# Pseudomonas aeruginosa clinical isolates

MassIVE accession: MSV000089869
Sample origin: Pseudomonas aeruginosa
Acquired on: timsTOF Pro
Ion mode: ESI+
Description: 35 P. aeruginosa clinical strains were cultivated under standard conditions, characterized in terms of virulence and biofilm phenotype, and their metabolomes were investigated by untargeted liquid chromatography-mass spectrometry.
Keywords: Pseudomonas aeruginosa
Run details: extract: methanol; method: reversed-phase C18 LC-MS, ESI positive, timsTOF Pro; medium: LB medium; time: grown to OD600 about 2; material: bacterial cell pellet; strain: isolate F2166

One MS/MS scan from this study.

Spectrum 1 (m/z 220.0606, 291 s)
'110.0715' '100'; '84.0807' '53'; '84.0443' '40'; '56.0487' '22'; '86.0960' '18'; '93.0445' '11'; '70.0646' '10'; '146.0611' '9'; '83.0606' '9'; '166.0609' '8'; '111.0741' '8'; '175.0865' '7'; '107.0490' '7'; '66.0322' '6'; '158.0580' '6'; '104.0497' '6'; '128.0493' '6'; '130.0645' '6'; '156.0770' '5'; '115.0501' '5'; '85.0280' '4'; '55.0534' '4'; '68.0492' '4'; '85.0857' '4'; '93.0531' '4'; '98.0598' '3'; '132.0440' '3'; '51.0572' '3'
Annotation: Ion formula C11H10NO4+; adduct and structure open. Another ion of the same compound would help confirm this.
